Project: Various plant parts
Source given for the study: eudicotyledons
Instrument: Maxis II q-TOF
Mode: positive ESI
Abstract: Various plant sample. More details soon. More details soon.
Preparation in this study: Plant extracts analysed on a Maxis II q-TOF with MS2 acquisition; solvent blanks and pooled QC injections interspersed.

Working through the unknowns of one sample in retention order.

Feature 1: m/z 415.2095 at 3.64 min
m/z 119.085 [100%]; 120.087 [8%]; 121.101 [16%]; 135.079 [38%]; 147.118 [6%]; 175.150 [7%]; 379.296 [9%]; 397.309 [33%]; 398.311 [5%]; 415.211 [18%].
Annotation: Best ion formula, uncertain: C24H31O6+.
Ranked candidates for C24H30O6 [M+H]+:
Dimethyldibenzylidene sorbitol, Cc1ccc(C2OC3COC(c4ccc(C)c(C)c4)OC3C(C(O)CO)O2)cc1C 13%
none of these 87%
Peak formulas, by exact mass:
119.085 C9H11+
135.079 C9H11O+
415.211 C24H31O6+ (precursor)

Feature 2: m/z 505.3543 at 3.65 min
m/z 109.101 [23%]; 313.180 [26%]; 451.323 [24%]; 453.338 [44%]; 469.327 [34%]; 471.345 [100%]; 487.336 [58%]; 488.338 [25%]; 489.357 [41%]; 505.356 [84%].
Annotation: Best ion formula, uncertain: C30H49O6+.

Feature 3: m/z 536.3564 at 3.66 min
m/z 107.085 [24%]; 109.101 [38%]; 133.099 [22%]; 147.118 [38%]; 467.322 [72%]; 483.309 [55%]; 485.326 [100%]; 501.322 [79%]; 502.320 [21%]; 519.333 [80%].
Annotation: Ion formula C30H50NO7+; adduct and structure open.
Peak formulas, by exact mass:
107.085 C8H11+
109.101 C8H13+
483.309 C30H43O5+
501.322 C30H45O6+
502.320 C29H44NO6+
519.333 C30H47O7+

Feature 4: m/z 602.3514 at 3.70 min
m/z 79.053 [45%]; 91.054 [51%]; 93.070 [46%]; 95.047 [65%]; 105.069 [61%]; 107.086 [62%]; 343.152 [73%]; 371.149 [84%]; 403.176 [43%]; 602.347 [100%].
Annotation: Formula: undetermined. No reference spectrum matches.

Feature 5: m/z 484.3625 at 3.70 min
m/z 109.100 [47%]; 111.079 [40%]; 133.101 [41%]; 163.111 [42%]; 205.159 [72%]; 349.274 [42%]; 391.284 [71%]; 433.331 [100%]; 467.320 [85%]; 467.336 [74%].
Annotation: Best ion formula, uncertain: C27H50NO6+.
Peak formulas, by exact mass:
109.100 C8H13+
111.079 C7H11O+
163.111 C11H15O+
205.159 C14H21O+
349.274 C22H37O3+
391.284 C24H39O4+
467.336 C27H47O6+

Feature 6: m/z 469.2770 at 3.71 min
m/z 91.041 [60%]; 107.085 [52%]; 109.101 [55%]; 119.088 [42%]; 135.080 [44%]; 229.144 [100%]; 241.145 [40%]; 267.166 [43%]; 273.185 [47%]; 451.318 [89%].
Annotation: Best ion formula, uncertain: C25H41O8+. A better scan would help confirm this.
Peak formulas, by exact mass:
107.085 C8H11+
109.101 C8H13+
135.080 C9H11O+
229.144 C12H21O4+
241.145 C13H21O4+
273.185 C18H25O2+

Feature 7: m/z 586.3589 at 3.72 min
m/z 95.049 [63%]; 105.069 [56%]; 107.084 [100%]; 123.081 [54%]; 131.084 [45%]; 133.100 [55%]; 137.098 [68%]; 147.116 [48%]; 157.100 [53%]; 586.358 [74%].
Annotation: Best ion formula, uncertain: C30H52NO10+. A better scan would help confirm this.
Peak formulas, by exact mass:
95.049 C6H7O+
105.069 C8H9+
107.084 C8H11+
123.081 C8H11O+
131.084 C10H11+
137.098 C9H13O+
157.100 C12H13+
586.358 C30H52NO10+ (precursor)

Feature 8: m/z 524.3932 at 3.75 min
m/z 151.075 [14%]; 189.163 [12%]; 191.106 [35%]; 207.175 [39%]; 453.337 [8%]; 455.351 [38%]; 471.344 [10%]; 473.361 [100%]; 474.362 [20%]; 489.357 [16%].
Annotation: Likely formula C30H50O6 ([M+NH4]+, ion C30H54NO6+).

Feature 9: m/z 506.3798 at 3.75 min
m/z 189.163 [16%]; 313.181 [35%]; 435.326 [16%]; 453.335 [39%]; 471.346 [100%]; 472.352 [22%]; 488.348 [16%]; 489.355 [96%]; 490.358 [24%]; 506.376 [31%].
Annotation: Best ion formula, uncertain: C30H52NO5+. A better scan would help confirm this.
Peak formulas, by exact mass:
189.163 C14H21+
435.326 C30H43O2+
453.335 C30H45O3+
471.346 C30H47O4+
489.355 C30H49O5+

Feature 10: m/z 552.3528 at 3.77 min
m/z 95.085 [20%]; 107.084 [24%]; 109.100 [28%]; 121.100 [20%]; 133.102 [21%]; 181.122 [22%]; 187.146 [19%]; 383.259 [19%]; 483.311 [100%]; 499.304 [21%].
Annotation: Formula: undetermined. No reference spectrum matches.

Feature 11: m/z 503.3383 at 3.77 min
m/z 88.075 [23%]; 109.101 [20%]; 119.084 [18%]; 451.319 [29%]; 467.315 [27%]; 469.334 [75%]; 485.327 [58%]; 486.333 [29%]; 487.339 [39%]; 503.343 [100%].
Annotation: Losses from the precursor: H2O to 485.327, 2 H2O to 467.315. Fragments with one fitting formula: 88.075 C4H10NO+. Candidate ion formulas, none certain: C31H43N4O2+ 0.22. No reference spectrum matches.

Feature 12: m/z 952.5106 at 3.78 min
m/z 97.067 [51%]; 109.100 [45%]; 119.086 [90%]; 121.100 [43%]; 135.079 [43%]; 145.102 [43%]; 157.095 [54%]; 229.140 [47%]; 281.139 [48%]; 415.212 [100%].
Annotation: Best ion formula, uncertain: C45H78NO20+. A better scan would help confirm this.
Peak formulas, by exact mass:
109.100 C8H13+
119.086 C9H11+
135.079 C9H11O+
145.102 C11H13+
281.139 C15H21O5+

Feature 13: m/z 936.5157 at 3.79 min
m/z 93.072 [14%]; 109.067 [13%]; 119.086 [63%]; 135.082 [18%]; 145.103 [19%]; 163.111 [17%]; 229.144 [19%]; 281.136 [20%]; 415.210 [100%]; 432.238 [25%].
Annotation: Formula: undetermined. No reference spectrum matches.

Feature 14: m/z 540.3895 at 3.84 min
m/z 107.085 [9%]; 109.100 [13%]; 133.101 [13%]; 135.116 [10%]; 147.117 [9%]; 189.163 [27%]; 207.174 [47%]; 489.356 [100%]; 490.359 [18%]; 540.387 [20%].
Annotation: Likely formula C30H50O7 ([M+NH4]+, ion C30H54NO7+).

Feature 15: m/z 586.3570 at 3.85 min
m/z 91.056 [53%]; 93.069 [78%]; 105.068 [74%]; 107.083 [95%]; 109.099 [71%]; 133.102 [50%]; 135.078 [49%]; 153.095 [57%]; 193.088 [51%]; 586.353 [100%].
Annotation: Best ion formula, uncertain: C30H52NO10+. A better scan would help confirm this.
Peak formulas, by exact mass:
91.056 C7H7+
93.069 C7H9+
105.068 C8H9+
109.099 C8H13+
135.078 C9H11O+
586.353 C30H52NO10+ (precursor)
